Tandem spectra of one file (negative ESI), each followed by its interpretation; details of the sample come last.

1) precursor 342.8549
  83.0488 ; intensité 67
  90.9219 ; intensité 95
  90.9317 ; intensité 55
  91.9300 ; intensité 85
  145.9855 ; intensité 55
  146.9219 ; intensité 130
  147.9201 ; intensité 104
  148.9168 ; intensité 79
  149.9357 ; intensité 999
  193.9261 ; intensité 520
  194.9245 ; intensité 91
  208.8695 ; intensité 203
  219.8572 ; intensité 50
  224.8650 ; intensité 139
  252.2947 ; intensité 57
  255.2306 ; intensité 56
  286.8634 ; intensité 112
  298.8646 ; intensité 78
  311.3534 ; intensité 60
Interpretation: Likely inorganic or metal-containing ion. Estimated probability 0.80. RT = 1266 s CE 21.5.

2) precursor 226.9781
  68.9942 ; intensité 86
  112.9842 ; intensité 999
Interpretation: Likely inorganic or metal-containing ion. This scan alone may not settle the call. Estimated probability 0.78. RT = 1263 s CE 21.5.

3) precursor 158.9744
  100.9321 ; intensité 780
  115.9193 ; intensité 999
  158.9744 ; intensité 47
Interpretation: Likely inorganic or metal-containing ion. Estimated probability 0.80. RT = 1263 s CE 21.5.

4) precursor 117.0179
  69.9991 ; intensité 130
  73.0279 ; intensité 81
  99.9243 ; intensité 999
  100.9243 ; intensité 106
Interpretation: Likely inorganic or metal-containing ion. This scan alone may not settle the call. Estimated probability 0.78. The spectrum may be mixed. RT = 1265 s CE 21.5.

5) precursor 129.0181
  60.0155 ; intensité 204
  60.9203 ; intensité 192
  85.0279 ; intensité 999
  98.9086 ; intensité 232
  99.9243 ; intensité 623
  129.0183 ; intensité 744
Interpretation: Likely inorganic or metal-containing ion. This scan alone may not settle the call. Estimated probability 0.78. The spectrum may be mixed. RT = 1263 s CE 21.5.

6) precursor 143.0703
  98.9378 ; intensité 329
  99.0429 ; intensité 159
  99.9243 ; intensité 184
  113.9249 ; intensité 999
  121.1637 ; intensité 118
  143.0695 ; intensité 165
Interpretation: Likely inorganic or metal-containing ion. This scan alone may not settle the call. Estimated probability 0.78. The spectrum may be mixed. RT = 1262 s CE 21.5.

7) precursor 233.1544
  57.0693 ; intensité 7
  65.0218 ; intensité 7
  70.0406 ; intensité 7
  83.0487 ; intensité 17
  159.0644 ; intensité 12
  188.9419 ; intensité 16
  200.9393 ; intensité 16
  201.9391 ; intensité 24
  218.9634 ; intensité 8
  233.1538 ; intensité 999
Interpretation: Likely inorganic or metal-containing ion. This scan alone may not settle the call. Estimated probability 0.78. RT = 1266 s CE 21.5.

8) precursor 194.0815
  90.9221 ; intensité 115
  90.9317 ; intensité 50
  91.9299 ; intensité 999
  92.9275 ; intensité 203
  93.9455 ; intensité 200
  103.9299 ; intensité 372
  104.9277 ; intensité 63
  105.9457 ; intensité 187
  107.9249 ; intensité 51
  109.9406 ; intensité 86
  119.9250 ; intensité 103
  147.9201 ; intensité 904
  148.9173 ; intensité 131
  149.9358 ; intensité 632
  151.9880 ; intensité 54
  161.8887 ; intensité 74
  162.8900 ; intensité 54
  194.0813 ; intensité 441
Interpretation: Likely inorganic or metal-containing ion. Estimated probability 0.80. The spectrum may be mixed. RT = 1265 s CE 21.5.

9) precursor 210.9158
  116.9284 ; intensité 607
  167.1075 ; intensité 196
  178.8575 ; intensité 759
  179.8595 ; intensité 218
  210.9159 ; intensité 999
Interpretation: Likely inorganic or metal-containing ion. Estimated probability 0.80. RT = 1265 s CE 21.5.

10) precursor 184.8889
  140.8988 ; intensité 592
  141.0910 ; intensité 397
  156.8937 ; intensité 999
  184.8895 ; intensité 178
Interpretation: Mass differences fit CO to 156.8937, CO2 to 140.8988. The spectrum may be mixed. RT = 1266 s CE 21.5.

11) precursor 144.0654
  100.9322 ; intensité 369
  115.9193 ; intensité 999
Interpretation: Likely inorganic or metal-containing ion. Estimated probability 0.80. RT = 1265 s CE 21.5.

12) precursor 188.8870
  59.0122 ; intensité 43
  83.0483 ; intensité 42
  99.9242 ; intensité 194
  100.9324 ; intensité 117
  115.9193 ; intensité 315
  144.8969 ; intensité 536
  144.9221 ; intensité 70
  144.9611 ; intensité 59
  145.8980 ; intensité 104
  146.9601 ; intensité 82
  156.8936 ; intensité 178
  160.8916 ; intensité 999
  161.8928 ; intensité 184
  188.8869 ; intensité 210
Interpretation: Likely inorganic or metal-containing ion. Estimated probability 0.80. RT = 1265 s CE 21.5.

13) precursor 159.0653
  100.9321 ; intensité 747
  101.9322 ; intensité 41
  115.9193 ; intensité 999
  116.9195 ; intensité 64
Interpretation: Likely inorganic or metal-containing ion. Estimated probability 0.80. The spectrum may be mixed. RT = 1267 s CE 21.5.

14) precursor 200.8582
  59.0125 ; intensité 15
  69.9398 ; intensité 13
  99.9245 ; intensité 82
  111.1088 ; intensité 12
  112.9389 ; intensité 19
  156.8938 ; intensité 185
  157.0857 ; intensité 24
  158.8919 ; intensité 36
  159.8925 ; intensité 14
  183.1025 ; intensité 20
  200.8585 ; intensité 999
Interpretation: Likely inorganic or metal-containing ion. Estimated probability 0.80. The spectrum may be mixed. RT = 1264 s CE 21.5.

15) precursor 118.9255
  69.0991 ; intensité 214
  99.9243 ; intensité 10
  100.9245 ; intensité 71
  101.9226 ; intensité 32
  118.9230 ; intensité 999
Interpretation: Likely inorganic or metal-containing ion. This scan alone may not settle the call. Estimated probability 0.78. The spectrum may be mixed. RT = 1263 s CE 21.5.

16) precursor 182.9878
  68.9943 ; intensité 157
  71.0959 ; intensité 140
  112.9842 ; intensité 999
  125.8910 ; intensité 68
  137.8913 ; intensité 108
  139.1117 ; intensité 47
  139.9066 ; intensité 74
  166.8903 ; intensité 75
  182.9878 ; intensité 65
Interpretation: Likely inorganic or metal-containing ion. Estimated probability 0.80. RT = 1264 s CE 21.5.

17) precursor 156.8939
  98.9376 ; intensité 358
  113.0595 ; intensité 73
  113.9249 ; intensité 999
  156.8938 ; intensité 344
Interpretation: Likely inorganic or metal-containing ion. Estimated probability 0.80. The spectrum may be mixed. RT = 1264 s CE 21.5.

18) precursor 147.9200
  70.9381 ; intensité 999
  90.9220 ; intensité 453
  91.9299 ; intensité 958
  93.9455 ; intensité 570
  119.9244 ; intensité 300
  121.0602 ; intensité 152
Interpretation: Likely inorganic or metal-containing ion. Estimated probability 0.80. RT = 1267 s CE 21.5.

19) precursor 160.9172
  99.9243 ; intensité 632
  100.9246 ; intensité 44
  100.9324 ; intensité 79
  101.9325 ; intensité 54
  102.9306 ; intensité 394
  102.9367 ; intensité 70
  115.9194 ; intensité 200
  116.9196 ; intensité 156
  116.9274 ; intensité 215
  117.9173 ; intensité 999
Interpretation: Likely inorganic or metal-containing ion. Estimated probability 0.80. The spectrum may be mixed. RT = 1264 s CE 21.5.

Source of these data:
Species: Solanum lycopersicum
Acquired on: Thermo Q Exactive Plus Orbitrap
Extract: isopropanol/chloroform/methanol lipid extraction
Treatment: hypoxia (48 h waterlogging)
Method: C30 reversed phase, negative mode
Strain: Moneymaker
Material: roots
Title: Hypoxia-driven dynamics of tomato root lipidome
